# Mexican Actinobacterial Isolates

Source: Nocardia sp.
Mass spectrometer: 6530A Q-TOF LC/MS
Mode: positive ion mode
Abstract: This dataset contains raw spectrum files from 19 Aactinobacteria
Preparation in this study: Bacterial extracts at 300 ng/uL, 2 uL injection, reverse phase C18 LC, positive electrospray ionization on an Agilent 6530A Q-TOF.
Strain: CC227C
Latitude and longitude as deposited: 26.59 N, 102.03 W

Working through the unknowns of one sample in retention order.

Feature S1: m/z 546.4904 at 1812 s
1. 86.060=49 [C4H8NO+]
2. 86.096=24 [C5H12N+]
3. 95.085=9 [C7H11+]
4. 109.102=9 [C8H13+]
5. 137.134=31 [C10H17+]
6. 191.176=24
7. 205.190=17
8. 249.218=17
9. 286.256=15 [C20H32N+]
10. 308.271=18
11. 479.429=20 [C34H55O+ (loss of CH9NO2)]
12. 492.439=19 [C31H58NO3+ (loss of C4H6)]
13. 510.472=22 [C35H60NO+ (loss of 2 H2O)]
14. 528.480=100 [C35H62NO2+ (loss of H2O)]
15. 546.487=98 [C35H64NO3+ precursor]
Call: Tentative composition C35H64NO3+. (p = 0.64)

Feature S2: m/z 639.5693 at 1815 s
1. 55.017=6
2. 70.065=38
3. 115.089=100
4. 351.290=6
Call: Tentative composition C38H75N2O5+. Some main peaks are unassigned, so the spectrum may be mixed.

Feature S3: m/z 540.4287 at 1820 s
1. 62.061=25 [C2H8NO+]
2. 81.064=5
3. 84.079=7
4. 102.093=60 [C5H12NO+]
5. 123.120=23
6. 128.104=5
7. 283.256=59
8. 300.291=9 [C18H38NO2+]
9. 334.179=4
10. 340.324=100 [C21H42NO2+]
11. 342.721=4
12. 366.327=13
Call: C31H58NO6+; most likely C31H57NO6 as [M+H]+. No structure assigned. This scan alone may not settle the call. (p = 0.76).
Ranked candidates for C31H57NO6 [M+H]+: CCCCCCCCCCCCCCCC(=O)OCCN1C(C)(C)CC(OC(=O)CCC(=O)O)CC1(C)C (in silico), p=18% | something else, p=82%

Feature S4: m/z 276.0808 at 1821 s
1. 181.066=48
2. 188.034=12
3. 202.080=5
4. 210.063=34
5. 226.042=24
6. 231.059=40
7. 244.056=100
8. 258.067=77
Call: Neutral losses: CH4O to 244.056, CH3NO to 231.059. Tentative formulas, best first: C13H14N3O2S+ 0.85. If right, neutral C13H13N3O2S, [M+H]+. If C13H14N3O2S+: fragment formulas: 258.067 C13H12N3OS+, 244.056 C12H10N3OS+, 231.059 C12H11N2OS+, 226.042 C12H8N3S+, 210.063 C12H8N3O+. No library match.

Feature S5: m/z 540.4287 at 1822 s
1. 81.070=9 [C6H9+]
2. 102.091=23 [C5H12NO+]
3. 123.116=41 [C9H15+]
4. 124.121=12
5. 283.263=79 [C18H35O2+]
6. 340.323=100 [C21H42NO2+]
7. 341.320=16
8. 366.354=8
9. 379.343=6
Call: C31H58NO6+; most likely C31H57NO6 as [M+H]+. No structure assigned. (p = 0.79).
Ranked candidates for C31H57NO6 [M+H]+: CCCCCCCCCCCCCCCC(=O)OCCN1C(C)(C)CC(OC(=O)CCC(=O)O)CC1(C)C (in silico), p=23% | something else, p=77%

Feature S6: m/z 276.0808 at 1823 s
1. 137.016=33 [C6H5N2S+ (loss of C7H9NO2)]
2. 144.047=4 [C6H10NOS+ (loss of C7H4N2O)]
3. 209.066=28
4. 226.037=9
5. 228.070=23
6. 231.059=5 [C12H11N2OS+ (loss of CH3NO)]
7. 244.053=77 [C12H10N3OS+ (loss of CH4O)]
8. 251.121=8
9. 258.060=20
10. 276.082=100 [C13H14N3O2S+ precursor]
Call: Tentatively Collismycin A, COc1cc(-c2ccccn2)nc(C=NO)c1SC (C13H13N3O2S, [M+H]+). This scan alone may not settle the call. (p = 0.66).
Ranked candidates for C13H13N3O2S [M+H]+: Collismycin A, COc1cc(-c2ccccn2)nc(C=NO)c1SC, p=66% | something else, p=34%

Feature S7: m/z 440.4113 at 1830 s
1. 57.070=100 [C4H9+]
2. 239.234=33 [C16H31O+]
3. 340.319=64 [C21H42NO2+ (loss of C6H12O)]
4. 340.389=5
5. 379.354=11 [C25H47O2+ (loss of C2H7NO)]
Call: Tentative composition C27H54NO3+. (p = 0.78).
Ranked candidates for C27H53NO3 [M+H]+: CCCCC(CC)CN(CC(CC)CCCC)C(=O)C(C)OC(=O)C(CC)CCCC, p=28% | something else, p=72%

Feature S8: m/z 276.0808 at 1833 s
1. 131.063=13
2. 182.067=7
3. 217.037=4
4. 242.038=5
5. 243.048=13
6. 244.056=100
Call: No formula scored well. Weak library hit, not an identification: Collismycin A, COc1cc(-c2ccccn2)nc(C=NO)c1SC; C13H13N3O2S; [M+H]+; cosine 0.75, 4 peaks.

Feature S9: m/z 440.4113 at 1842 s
1. 85.067=17
2. 283.264=100 [C18H35O2+ (loss of C9H19NO)]
3. 300.298=11
4. 340.320=19 [C21H42NO2+ (loss of C6H12O)]
Call: Tentative composition C27H54NO3+. (p = 0.54)

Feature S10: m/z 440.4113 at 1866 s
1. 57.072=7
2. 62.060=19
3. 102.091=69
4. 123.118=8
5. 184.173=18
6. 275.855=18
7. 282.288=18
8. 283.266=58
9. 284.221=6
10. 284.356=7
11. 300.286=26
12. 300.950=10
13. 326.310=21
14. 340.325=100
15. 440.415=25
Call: By mass alone: 123.118 C9H15+, 62.060 C2H8NO+. No formula scored well. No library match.

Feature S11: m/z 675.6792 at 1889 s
1. 55.054=25 [C4H7+]
2. 69.070=30 [C5H9+]
3. 71.047=26
4. 71.084=52 [C5H11+]
5. 81.071=100 [C6H9+]
6. 83.083=69
7. 93.066=20 [C2H9N2O2+]
8. 95.086=36 [C7H11+]
9. 97.098=33
10. 100.072=24
11. 107.083=29 [C3H11N2O2+]
12. 111.117=25 [C8H15+]
13. 113.095=30 [C7H13O+]
14. 121.098=31 [C4H13N2O2+]
15. 137.127=20
16. 177.167=26
17. 321.300=21
18. 338.342=29 [C22H44NO+]
Call: Composition C44H87N2O2+; not identified further. This scan alone may not settle the call. (p = 0.94)

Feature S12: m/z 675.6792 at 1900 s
1. 57.071=60 [C4H9+]
2. 69.070=85 [C5H9+]
3. 72.038=18
4. 72.081=22 [C4H10N+]
5. 81.072=20
6. 85.099=22
7. 95.087=70 [C7H11+]
8. 107.849=21
9. 109.101=24 [C8H13+]
10. 110.093=32
11. 111.079=39 [C7H11O+]
12. 111.120=100
13. 114.087=34
14. 121.099=45 [C9H13+]
15. 135.116=13 [C10H15+]
16. 139.111=12 [C9H15O+]
17. 177.176=22
18. 221.236=18
Call: Tentative composition C44H87N2O2+. This scan alone may not settle the call. (p = 0.87)

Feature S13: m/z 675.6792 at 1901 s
1. 57.069=86 [C4H9+]
2. 71.084=39 [C5H11+]
3. 79.052=14
4. 83.044=25
5. 83.082=69
6. 85.098=64
7. 97.065=100 [C6H9O+]
8. 107.086=38 [C8H11+]
9. 109.095=33
10. 114.090=63 [C6H12NO+]
11. 123.115=14 [C9H15+]
12. 128.110=40
13. 135.116=49 [C10H15+]
14. 149.134=39 [C11H17+]
15. 163.152=37
16. 163.173=26
17. 209.191=31 [C14H25O+]
18. 338.364=18
Call: Tentative composition C44H87N2O2+. This scan alone may not settle the call. (p = 0.87)

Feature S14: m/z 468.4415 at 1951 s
1. 62.058=11 [C2H8NO+]
2. 81.068=12 [C6H9+]
3. 83.090=23
4. 85.063=30 [C5H9O+]
5. 90.050=19
6. 97.100=4 [C7H13+]
7. 102.092=19 [C5H12NO+]
8. 123.130=5
9. 311.293=36 [C20H39O2+ (loss of C9H19NO)]
10. 328.313=28
11. 368.362=100
12. 468.436=36 [C29H58NO3+ precursor]
Call: Tentative composition C29H58NO3+. (p = 0.73).
Ranked candidates for C29H57NO3 [M+H]+: CCCCCCCCCCCCCCCCCC(=O)OCCN1C(C)(C)CC(O)CC1(C)C, p=34% | something else, p=66%

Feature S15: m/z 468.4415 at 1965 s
1. 57.068=60 [C4H9+]
2. 62.061=69 [C2H8NO+]
3. 83.088=52
4. 85.101=44 [C6H13+]
5. 102.088=100
6. 123.115=15 [C9H15+]
7. 311.294=62 [C20H39O2+ (loss of C9H19NO)]
8. 328.315=29
9. 368.351=91 [C23H46NO2+ (loss of C6H12O)]
Call: Composition C29H58NO3+; not identified further. Likely class: Fatty Acyls. (p = 1.00)
